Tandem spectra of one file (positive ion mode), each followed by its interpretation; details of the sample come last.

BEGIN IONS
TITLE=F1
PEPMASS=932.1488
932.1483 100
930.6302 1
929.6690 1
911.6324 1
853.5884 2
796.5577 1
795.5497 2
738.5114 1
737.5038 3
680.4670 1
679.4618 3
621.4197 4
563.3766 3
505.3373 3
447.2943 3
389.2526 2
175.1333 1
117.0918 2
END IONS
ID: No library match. No formula scored well. Small ions: 117.0918 C6H13O2+. Elutes at 665 s.

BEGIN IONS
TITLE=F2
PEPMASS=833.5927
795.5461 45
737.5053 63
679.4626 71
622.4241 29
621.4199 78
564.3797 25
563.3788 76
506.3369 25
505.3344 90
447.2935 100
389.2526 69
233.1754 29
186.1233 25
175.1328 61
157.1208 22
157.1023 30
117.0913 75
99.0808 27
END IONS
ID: Tentative composition C48H83NO8P+. What was isolated is the M+1 isotope of that ion. Elutes at 629 s.

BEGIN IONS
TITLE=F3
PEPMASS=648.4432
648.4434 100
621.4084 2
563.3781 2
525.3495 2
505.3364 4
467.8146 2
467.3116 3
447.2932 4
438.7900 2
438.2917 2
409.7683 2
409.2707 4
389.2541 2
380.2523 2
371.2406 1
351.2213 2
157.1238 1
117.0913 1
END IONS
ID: Tentative composition C39H63NNaO3S+. This scan alone may not settle the call. Elutes at 675 s.

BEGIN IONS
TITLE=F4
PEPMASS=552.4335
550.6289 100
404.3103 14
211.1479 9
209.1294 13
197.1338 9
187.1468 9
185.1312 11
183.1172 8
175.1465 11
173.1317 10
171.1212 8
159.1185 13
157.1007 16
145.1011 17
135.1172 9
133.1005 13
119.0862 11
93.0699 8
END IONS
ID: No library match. No formula scored well. Small ions: 157.1007 C12H13+, 145.1011 C11H13+, 135.1172 C10H15+, 119.0862 C9H11+, 93.0699 C7H9+. Elutes at 670 s.

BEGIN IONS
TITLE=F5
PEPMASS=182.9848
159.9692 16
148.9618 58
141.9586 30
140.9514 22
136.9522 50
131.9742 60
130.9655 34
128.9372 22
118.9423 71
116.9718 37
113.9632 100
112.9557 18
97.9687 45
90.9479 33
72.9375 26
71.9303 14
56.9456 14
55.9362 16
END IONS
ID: Likely inorganic or metal-containing ion. Elutes at 802 s.

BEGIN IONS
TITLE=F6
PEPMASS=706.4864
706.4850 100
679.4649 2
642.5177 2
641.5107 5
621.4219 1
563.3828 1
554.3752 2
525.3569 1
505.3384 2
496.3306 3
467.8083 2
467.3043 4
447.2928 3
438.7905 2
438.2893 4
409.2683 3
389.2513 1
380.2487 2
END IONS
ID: Tentative composition C40H69NO7P+. This scan alone may not settle the call. Elutes at 727 s.
Assigned peaks: m/z 409.2683 C20H42O6P+; m/z 438.2893 C25H43O4P+•; m/z 447.2928 C26H42NO3P+•; m/z 563.3828 C33H56O5P+; m/z 679.4649 C39H68O7P+ (loss of HCN); m/z 706.4850 C40H69NO7P+ (precursor)

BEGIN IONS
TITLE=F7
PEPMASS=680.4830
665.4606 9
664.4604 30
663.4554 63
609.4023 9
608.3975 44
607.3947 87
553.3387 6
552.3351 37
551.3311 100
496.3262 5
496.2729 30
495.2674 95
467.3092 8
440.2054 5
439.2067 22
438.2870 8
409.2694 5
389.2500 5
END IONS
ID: [M+NH4]+ of C42H63O4P, probably Tris(2,4-di-tert-butylphenyl)phosphate, CC(C)(C)c1ccc(OP(=O)(Oc2ccc(C(C)(C)C)cc2C(C)(C)C)Oc2ccc(C(C)(C)C)cc2C(C)(C)C)c(C(C)(C)C)c1. Class: Organic phosphoric acids and derivatives. Elutes at 707 s.
Assigned peaks: m/z 439.2067 C26H32O4P+; m/z 495.2674 C30H40O4P+; m/z 551.3311 C34H48O4P+; m/z 607.3947 C38H56O4P+ (loss of C4H11N); m/z 608.3975 C38H57O4P+•; m/z 663.4554 C42H64O4P+ (loss of NH3)
Ranked candidates for C42H63O4P [M+NH4]+: 0.82 Tris(2,4-di-tert-butylphenyl)phosphate, CC(C)(C)c1ccc(OP(=O)(Oc2ccc(C(C)(C)C)cc2C(C)(C)C)Oc2ccc(C(C)(C)C)cc2C(C)(C)C)c(C(C)(C)C)c1; 0.18 other

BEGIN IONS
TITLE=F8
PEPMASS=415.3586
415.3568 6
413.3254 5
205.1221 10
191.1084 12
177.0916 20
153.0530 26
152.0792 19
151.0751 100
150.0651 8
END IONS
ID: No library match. Tentative formulas, best first: C28H47O2+, score 0.50. Elutes at 623 s.

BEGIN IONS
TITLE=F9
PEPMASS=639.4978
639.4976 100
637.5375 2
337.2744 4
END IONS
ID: Ion C41H67O5+, likely [M+H]+ of C41H66O5; structure open. Class: Glycerolipids. This scan alone may not settle the call. Elutes at 694 s.
Assigned peaks: m/z 337.2744 C21H37O3+; m/z 639.4976 C41H67O5+ (precursor)

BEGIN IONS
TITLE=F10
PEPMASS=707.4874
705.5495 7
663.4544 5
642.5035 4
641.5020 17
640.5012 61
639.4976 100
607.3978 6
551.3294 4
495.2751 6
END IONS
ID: Tentative composition C42H68NaO7+. Another ion of the same compound would help confirm this. Elutes at 694 s.
Assigned peaks: m/z 495.2751 C28H40NaO6+; m/z 607.3978 C36H56NaO6+; m/z 640.5012 C41H68O5+•; m/z 663.4544 C40H64NaO6+ (loss of C2H4O)

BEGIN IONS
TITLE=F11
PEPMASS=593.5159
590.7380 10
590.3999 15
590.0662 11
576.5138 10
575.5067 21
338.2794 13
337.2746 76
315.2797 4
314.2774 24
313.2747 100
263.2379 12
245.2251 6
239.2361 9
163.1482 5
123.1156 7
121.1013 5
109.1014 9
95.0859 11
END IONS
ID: Tentative composition C37H69O5+. Elutes at 636 s.
Assigned peaks: m/z 95.0859 C7H11+; m/z 109.1014 C8H13+; m/z 121.1013 C9H13+; m/z 123.1156 C9H15+; m/z 163.1482 C12H19+; m/z 239.2361 C16H31O+; m/z 245.2251 C18H29+; m/z 263.2379 C18H31O+; m/z 313.2747 C19H37O3+; m/z 337.2746 C21H37O3+; m/z 575.5067 C37H67O4+ (loss of H2O); m/z 576.5138 C37H68O4+•

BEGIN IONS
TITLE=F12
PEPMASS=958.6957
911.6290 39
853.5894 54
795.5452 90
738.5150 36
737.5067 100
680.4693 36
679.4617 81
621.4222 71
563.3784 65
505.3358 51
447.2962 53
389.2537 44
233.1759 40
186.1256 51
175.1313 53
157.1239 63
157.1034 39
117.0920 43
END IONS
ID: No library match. No formula scored well. Small ions: 117.0920 C6H13O2+. Elutes at 681 s.

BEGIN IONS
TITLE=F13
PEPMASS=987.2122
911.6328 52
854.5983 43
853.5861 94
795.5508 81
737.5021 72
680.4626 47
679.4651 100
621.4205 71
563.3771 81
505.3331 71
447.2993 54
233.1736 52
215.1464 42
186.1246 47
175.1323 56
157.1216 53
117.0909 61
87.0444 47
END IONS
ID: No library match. No formula scored well. Small ions: 87.0444 C4H7O2+. Elutes at 695 s.

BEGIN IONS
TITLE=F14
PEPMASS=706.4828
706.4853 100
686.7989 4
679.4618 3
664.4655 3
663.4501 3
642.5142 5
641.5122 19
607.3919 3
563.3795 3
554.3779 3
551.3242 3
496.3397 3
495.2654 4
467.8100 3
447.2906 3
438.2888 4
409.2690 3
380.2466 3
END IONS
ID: Tentative composition C40H69NO7P+. This scan alone may not settle the call. Elutes at 722 s.

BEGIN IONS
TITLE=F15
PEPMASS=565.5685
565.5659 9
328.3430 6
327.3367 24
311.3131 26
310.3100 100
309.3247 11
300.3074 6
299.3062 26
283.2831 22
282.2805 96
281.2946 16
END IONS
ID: Tentatively N-[2-(hexadecanoylamino)ethyl]octadecanamide, CCCCCCCCCCCCCCCCCC(=O)NCCNC(=O)CCCCCCCCCCCCCCC or a related isomer (C36H72N2O2, [M+H]+). Class: Fatty Acyls. Elutes at 781 s.
Assigned peaks: m/z 281.2946 C18H37N2+; m/z 282.2805 C18H36NO+; m/z 299.3062 C18H39N2O+; m/z 309.3247 C20H41N2+; m/z 310.3100 C20H40NO+; m/z 327.3367 C20H43N2O+; m/z 565.5659 C36H73N2O2+ (precursor)
Ranked candidates for C36H72N2O2 [M+H]+: 0.56 N-[2-(hexadecanoylamino)ethyl]octadecanamide, CCCCCCCCCCCCCCCCCC(=O)NCCNC(=O)CCCCCCCCCCCCCCC; 0.44 other

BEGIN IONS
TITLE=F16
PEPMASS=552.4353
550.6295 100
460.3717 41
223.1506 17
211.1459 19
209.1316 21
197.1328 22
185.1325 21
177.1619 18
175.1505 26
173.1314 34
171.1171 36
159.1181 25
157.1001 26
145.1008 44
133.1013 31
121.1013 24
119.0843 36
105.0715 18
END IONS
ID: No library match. No formula scored well. Small ions: 171.1171 C13H15+, 145.1008 C11H13+, 133.1013 C10H13+, 121.1013 C9H13+. Elutes at 673 s.

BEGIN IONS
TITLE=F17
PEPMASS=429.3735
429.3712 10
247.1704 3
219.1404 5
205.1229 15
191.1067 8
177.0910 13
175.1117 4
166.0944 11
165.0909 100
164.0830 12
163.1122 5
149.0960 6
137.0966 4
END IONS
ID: Ion C29H49O2+, likely [M+H]+ of C29H48O2; structure open. Class: Prenol lipids. Elutes at 667 s.
Assigned peaks: m/z 137.0966 C9H13O+; m/z 149.0960 C10H13O+; m/z 163.1122 C11H15O+; m/z 164.0830 C10H12O2+•; m/z 165.0909 C10H13O2+; m/z 177.0910 C11H13O2+; m/z 191.1067 C12H15O2+; m/z 205.1229 C13H17O2+; m/z 429.3712 C29H49O2+ (precursor)
Ranked candidates for C29H48O2 [M+H]+: 0.30 C=C(C)CCCC(C)CCCC(C)CCCC1(C)CCc2c(C)c(O)c(C)c(C)c2O1; 0.03 C=C(C)C(CCC(C)CCCC(C)C)CCC1(C)CCc2c(C)c(O)c(C)c(C)c2O1; 0.67 other

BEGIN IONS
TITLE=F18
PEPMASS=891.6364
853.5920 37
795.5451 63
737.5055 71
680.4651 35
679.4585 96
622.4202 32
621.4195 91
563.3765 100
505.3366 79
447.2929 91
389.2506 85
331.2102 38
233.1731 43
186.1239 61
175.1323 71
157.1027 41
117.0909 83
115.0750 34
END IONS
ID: Likely siloxane background ion. This scan alone may not settle the call. Elutes at 653 s.

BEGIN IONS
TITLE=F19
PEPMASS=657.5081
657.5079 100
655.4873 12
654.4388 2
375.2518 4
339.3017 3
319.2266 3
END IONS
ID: Tentative composition C39H70NaO6+. This scan alone may not settle the call. Elutes at 644 s.

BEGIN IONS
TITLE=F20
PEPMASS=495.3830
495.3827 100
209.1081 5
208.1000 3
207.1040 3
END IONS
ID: The ion is C31H52NaO3+. Another ion of the same compound would help confirm this. Elutes at 687 s.

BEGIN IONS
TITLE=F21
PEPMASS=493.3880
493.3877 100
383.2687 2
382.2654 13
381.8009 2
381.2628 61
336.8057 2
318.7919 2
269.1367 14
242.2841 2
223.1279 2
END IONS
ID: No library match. Tentative formulas, best first: C30H53O5+, score 0.40. Elutes at 659 s.

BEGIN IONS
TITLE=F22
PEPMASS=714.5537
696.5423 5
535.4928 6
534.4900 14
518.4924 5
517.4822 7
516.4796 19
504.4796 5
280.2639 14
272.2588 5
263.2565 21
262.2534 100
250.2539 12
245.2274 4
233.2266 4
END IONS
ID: A weak lead: HexCer 34:2;O3, C40H75NO9, [M+H]+. Elutes at 596 s.
Assigned peaks: m/z 233.2266 C17H29+; m/z 250.2539 C17H32N+; m/z 262.2534 C18H32N+; m/z 272.2588 C16H34NO2+; m/z 280.2639 C18H34NO+; m/z 504.4796 C33H62NO2+; m/z 516.4796 C34H62NO2+; m/z 518.4924 C34H64NO2+; m/z 534.4900 C34H64NO3+; m/z 696.5423 C40H74NO8+ (loss of H2O)

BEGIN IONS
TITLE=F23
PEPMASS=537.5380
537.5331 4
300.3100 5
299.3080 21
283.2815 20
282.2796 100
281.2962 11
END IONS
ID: Tentatively N-[2-(hexadecanoylamino)ethyl]hexadecanamide, CCCCCCCCCCCCCCCC(=O)NCCNC(=O)CCCCCCCCCCCCCCC or a related isomer (C34H68N2O2, [M+H]+). Class: Fatty Acyls. Elutes at 715 s.
Assigned peaks: m/z 281.2962 C18H37N2+; m/z 282.2796 C18H36NO+; m/z 299.3080 C18H39N2O+; m/z 537.5331 C34H69N2O2+ (precursor)
Ranked candidates for C34H68N2O2 [M+H]+: 0.68 N-[2-(hexadecanoylamino)ethyl]hexadecanamide, CCCCCCCCCCCCCCCC(=O)NCCNC(=O)CCCCCCCCCCCCCCC; 0.32 other

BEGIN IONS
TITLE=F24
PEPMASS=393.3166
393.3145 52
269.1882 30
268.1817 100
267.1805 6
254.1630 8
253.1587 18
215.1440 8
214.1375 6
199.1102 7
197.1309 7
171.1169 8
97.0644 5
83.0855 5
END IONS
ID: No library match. Tentative formulas, best first: C28H41O+, score 0.81. Under C28H41O+: assigned ions: 269.1882 C19H25O+, 253.1587 C18H21O+, 215.1440 C15H19O+, 199.1102 C14H15O+, 171.1169 C13H15+, 97.0644 C6H9O+, 83.0855 C6H11+. Elutes at 624 s.

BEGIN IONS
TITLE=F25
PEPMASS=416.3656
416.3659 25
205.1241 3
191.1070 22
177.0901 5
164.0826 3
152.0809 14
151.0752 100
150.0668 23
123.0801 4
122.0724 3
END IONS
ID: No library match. Tentative formulas, best first: C26H46N3O+, score 0.18; C24H51NO2P+, score 0.08. Elutes at 649 s.

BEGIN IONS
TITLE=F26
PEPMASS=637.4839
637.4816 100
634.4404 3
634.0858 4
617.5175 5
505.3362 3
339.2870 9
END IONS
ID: Tentative composition C39H66NaO5+. This scan alone may not settle the call. Elutes at 670 s.

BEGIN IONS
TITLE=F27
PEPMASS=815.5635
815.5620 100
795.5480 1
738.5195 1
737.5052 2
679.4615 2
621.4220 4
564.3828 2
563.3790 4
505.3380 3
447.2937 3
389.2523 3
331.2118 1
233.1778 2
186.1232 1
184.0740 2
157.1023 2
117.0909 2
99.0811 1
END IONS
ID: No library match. No formula scored well. Small ions: 157.1023 C12H13+, 99.0811 C6H11O+. Elutes at 616 s.

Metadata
Source given for the study: food metagenome
Acquired on: maXis
Extract: ethanol
Material: food and beverage
Method: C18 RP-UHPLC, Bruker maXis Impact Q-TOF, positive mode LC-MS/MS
Study: Global Foodomics dataset 3500
